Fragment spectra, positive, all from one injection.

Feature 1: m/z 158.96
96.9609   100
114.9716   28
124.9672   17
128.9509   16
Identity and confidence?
Reads as inorganic or metal-containing ion. Eluted at 2102 s.

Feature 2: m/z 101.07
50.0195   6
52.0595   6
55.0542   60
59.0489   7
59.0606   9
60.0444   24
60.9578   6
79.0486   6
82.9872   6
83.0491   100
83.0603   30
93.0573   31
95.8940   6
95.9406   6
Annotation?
Not annotated. Eluted at 2175 s.

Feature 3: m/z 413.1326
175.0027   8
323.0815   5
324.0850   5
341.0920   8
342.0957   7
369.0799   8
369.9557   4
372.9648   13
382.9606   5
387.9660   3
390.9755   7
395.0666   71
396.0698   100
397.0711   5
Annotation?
Reads as iron adduct ion (FeC14H31NO9+). Eluted at 2200 s.

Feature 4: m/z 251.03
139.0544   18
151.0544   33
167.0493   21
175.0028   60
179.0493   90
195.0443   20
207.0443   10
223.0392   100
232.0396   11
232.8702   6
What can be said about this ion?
Reads as calcium adduct ion (CaC10H13NO2S+). Eluted at 2170 s.

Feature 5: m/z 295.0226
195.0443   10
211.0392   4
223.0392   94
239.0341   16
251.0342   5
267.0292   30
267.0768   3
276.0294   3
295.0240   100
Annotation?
No confident match or formula. Eluted at 2139 s.

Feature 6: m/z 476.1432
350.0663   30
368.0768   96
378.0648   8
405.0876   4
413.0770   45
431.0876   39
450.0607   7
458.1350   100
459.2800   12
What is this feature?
Not annotated. Eluted at 2104 s.

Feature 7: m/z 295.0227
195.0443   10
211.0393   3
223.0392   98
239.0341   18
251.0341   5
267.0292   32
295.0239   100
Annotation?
Unassigned. Eluted at 2201 s.

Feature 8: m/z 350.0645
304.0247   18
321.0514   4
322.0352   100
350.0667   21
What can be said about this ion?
No annotation. Eluted at 2211 s.

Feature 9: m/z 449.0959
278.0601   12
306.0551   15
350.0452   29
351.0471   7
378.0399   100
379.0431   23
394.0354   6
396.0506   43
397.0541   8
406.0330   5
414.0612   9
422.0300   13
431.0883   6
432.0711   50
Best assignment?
Unknown. Eluted at 2140 s.

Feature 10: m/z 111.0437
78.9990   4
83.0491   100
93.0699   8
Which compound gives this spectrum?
No annotation. Eluted at 2164 s.

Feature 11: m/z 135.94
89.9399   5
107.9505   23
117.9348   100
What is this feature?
Reads as inorganic or metal-containing ion. Eluted at 2222 s.

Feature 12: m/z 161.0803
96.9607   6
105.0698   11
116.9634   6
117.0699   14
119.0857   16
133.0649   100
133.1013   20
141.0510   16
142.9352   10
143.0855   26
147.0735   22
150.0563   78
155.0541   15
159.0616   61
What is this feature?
Unassigned. Eluted at 2221 s.

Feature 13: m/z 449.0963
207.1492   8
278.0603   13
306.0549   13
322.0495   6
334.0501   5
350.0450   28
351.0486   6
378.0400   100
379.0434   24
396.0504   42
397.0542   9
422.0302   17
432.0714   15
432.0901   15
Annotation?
Unassigned. Eluted at 2206 s.

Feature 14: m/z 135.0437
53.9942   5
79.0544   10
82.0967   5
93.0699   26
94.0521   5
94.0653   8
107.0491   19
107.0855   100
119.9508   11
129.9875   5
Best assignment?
Unassigned. Eluted at 2160 s.

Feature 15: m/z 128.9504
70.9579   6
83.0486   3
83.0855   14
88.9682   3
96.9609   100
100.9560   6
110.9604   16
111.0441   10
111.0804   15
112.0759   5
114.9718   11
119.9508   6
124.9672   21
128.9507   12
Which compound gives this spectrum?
Reads as inorganic or metal-containing ion. Eluted at 2169 s.

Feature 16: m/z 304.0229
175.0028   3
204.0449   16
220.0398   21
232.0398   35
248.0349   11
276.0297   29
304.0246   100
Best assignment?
Reads as metal adduct ion. Eluted at 2210 s.

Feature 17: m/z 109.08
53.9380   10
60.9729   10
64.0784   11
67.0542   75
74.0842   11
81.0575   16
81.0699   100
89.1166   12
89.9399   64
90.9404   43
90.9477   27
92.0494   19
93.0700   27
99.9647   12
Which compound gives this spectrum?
Not annotated. Eluted at 2211 s.

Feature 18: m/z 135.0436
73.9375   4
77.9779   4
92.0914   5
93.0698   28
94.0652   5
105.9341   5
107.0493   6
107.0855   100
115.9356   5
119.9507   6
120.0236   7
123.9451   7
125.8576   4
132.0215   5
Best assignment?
Not annotated. Eluted at 2221 s.

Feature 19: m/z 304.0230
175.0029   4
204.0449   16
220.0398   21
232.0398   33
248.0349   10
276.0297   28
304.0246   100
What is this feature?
Reads as metal adduct ion. Eluted at 2148 s.

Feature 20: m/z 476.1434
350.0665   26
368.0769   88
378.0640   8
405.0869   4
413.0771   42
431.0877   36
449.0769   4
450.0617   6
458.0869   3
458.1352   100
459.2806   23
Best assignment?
Not annotated. Eluted at 2168 s.

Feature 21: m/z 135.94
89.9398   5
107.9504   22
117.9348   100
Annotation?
Reads as inorganic or metal-containing ion. Eluted at 2161 s.

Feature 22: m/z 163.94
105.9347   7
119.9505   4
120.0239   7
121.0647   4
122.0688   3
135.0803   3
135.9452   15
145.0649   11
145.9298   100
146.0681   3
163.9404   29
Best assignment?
Reads as inorganic or metal-containing ion. Eluted at 2107 s.

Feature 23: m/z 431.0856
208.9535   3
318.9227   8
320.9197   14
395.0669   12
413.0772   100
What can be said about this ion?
No annotation. Eluted at 2197 s.

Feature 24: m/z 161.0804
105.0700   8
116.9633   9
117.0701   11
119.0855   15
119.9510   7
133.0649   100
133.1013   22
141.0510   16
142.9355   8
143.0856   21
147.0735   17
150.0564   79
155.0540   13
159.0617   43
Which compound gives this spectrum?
No annotation. Eluted at 2159 s.

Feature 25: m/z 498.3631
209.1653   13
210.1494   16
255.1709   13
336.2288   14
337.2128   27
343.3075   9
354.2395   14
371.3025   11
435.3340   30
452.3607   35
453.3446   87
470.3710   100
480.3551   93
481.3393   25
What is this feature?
No annotation. Eluted at 2216 s.

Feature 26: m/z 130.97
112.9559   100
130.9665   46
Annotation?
Reads as inorganic or metal-containing ion. Eluted at 2106 s.

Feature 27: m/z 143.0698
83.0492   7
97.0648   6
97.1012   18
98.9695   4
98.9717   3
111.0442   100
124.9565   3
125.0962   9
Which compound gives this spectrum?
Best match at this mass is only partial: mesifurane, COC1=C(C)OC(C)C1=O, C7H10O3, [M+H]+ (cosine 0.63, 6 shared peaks). Eluted at 2220 s.

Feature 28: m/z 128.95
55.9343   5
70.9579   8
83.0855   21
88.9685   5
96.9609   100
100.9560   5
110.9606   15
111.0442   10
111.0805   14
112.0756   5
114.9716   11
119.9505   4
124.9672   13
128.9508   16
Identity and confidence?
Reads as inorganic or metal-containing ion. Eluted at 2105 s.

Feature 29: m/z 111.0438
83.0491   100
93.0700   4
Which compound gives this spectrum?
Not annotated. Eluted at 2101 s.

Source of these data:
Source given for the study: environmental samples
Mass spectrometer: LTQ Orbitrap Velos Pro
Setting: East Elk stream
Material: stream water
Treatment: DBNPA biocide
Time: day 0
Health: hydraulic fracturing unimpacted
Microcosm type: biotic
Dataset: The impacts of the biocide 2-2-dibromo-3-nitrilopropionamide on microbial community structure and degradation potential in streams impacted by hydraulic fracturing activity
